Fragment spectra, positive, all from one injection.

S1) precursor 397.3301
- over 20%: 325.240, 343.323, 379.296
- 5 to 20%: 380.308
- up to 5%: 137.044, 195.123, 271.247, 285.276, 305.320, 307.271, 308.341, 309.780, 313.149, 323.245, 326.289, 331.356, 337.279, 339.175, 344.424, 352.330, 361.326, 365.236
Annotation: The ion is C24H45O4+. A better scan would help confirm this. Retention 2353 s.

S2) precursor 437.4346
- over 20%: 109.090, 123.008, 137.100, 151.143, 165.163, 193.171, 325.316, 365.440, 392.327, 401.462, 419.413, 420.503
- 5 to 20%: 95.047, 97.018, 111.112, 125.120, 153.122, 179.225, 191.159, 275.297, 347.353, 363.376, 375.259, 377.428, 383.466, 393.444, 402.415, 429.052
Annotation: Tentative composition C29H57O2+. A better scan would help confirm this. Much of the strong signal is not assigned to this ion. Retention 2354 s.

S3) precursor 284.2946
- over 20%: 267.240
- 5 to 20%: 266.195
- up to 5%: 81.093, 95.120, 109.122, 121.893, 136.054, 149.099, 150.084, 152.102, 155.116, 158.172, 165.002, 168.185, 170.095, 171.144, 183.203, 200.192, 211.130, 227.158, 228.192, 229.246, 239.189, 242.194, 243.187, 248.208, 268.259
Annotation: Tentative composition C18H38NO+. Retention 2362 s.

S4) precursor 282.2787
- over 20%: 247.242 [C18H31+ (H2O + NH3 lost)], 265.252 [C18H33O+ (NH3 lost)], 282.279 [precursor]
- 5 to 20%: 95.085 [C7H11+], 97.101 [C7H13+], 100.075 [C5H10NO+], 109.101 [C8H13+], 111.117 [C8H15+], 114.091 [C6H12NO+], 121.101 [C9H13+], 128.107 [C7H14NO+], 135.117 [C10H15+], 142.123 [C8H16NO+], 149.132 [C11H17+], 163.148
- up to 5%: 97.065 [C6H9O+], 111.080 [C7H11O+], 123.117 [C9H15+], 125.096 [C8H13O+], 139.112 [C9H15O+], 153.127 [C10H17O+], 156.138 [C9H18NO+], 170.154 [C10H20NO+], 177.164, 184.169 [C11H22NO+ (C7H14 lost)], 191.179, 198.185 [C12H24NO+ (C6H12 lost)], 212.201 [C13H26NO+ (C5H10 lost)]
Annotation: A weak lead: FA 18:1 amide, C18H35NO, [M+H]+. Estimated probability 0.61. Retention 2366 s.

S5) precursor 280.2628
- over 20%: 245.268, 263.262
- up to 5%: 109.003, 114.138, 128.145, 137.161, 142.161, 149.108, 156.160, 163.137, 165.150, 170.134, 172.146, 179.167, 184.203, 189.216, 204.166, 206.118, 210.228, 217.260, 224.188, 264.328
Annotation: The ion is C18H34NO+. A better scan would help confirm this. Retention 2368 s.

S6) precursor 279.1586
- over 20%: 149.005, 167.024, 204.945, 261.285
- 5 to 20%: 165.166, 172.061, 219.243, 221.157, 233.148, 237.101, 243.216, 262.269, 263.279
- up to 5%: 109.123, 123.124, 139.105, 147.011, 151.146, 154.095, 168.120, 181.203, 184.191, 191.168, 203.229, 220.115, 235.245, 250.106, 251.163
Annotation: The ion is C16H23O4+. A better scan would help confirm this. Much of the strong signal is not assigned to this ion. Retention 2371 s.

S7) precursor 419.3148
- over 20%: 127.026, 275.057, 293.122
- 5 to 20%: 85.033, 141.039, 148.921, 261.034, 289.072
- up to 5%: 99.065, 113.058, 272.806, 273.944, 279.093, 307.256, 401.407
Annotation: Tentative composition C26H43O4+. A better scan would help confirm this. Much of the strong signal is not assigned to this ion. Retention 2383 s.

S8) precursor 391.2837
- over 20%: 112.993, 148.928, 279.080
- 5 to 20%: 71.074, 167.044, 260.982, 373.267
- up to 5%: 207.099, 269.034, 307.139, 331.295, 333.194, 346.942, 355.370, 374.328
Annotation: Tentative composition C24H39O4+. A better scan would help confirm this. Much of the strong signal is not assigned to this ion. Retention 2392 s.

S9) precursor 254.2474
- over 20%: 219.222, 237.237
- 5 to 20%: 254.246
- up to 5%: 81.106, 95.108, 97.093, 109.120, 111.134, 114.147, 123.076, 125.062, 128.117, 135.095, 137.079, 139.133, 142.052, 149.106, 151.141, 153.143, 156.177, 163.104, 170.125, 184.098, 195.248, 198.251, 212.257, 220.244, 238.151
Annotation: The ion is C16H32NO+. A better scan would help confirm this. Much of the strong signal is not assigned to this ion. Retention 2395 s.

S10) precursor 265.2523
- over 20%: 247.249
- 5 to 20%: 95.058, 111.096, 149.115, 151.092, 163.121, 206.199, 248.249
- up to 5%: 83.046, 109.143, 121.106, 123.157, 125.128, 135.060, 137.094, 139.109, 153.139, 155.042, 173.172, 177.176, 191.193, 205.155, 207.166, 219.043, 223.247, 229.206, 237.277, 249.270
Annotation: The ion is C18H33O+. A better scan would help confirm this. Much of the strong signal is not assigned to this ion. Retention 2398 s.

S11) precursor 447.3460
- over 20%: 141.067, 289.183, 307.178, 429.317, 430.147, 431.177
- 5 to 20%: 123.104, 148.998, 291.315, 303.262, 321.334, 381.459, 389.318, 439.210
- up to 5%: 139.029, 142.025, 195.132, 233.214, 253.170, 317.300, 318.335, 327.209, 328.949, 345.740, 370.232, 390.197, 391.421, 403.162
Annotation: Tentative composition C28H47O4+. Much of the strong signal is not assigned to this ion. Retention 2399 s.

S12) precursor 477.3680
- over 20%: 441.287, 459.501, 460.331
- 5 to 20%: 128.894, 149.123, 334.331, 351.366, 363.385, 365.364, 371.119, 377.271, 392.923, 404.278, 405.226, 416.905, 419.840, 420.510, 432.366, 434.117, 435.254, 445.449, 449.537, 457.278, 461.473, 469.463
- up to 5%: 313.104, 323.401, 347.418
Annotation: Tentative composition C28H49N2O4+. A better scan would help confirm this. Retention 2401 s.

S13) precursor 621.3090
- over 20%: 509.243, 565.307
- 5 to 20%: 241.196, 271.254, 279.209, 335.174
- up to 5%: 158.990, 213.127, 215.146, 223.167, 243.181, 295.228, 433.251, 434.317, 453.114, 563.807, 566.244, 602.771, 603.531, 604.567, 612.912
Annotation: The ion is C33H51O7P2+. A better scan would help confirm this. Retention 2403 s.

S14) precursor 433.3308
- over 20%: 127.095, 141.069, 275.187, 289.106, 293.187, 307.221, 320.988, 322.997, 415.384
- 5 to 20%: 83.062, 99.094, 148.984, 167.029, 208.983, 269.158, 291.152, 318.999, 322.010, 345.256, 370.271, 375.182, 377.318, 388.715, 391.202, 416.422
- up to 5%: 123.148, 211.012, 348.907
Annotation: Tentative composition C27H45O4+. A better scan would help confirm this. Much of the strong signal is not assigned to this ion. Retention 2407 s.

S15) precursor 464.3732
- over 20%: 419.339 [C26H45NO3+•]
- 5 to 20%: 447.463
- up to 5%: 380.003, 402.249, 404.331, 405.307, 420.163
Annotation: Tentative composition C28H50NO4+. Estimated probability 0.62. Retention 2412 s.

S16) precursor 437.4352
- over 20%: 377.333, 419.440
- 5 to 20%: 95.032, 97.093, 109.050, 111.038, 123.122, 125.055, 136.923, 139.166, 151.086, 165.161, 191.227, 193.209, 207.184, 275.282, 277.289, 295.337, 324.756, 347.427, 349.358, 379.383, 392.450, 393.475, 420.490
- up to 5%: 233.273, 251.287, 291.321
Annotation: Tentative composition C29H57O2+. A better scan would help confirm this. Much of the strong signal is not assigned to this ion. Retention 2416 s.

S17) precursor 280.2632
- over 20%: 245.200, 263.238 [C18H31O+ (NH3 lost)]
- up to 5%: 114.066, 121.073, 137.124, 142.113, 149.188, 151.025, 156.136, 161.131, 163.150, 165.074, 170.164, 172.216, 175.190, 179.192, 182.161, 184.225, 196.198, 198.192, 204.092, 205.207, 206.186, 210.148, 221.187, 224.284, 262.262, 264.277
Annotation: Tentative composition C18H34NO+. Estimated probability 0.84. Retention 2429 s.

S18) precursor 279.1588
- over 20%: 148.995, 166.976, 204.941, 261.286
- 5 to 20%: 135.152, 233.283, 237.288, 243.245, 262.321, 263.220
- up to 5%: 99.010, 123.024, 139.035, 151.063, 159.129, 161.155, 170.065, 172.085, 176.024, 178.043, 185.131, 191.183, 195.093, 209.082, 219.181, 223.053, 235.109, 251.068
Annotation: The ion is C16H23O4+. A better scan would help confirm this. Much of the strong signal is not assigned to this ion. Retention 2432 s.

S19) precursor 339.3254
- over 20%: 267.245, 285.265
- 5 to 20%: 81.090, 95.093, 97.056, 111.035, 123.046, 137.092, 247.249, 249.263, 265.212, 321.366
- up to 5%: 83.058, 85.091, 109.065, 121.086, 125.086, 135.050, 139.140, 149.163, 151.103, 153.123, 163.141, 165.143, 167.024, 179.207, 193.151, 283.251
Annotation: The ion is C22H43O2+. A better scan would help confirm this. Much of the strong signal is not assigned to this ion. Retention 2438 s.

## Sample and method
Species: Homo sapiens
Instrument: LTQ Orbitrap Velos
Study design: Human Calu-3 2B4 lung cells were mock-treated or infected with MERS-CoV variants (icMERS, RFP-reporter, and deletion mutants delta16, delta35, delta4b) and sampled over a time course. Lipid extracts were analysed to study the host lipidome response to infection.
Treatment: MERS-CoV expressing RFP infection
Material: Calu-3 2B4 cells
Method: lipidomics, positive mode
Time: 7 hours
Study: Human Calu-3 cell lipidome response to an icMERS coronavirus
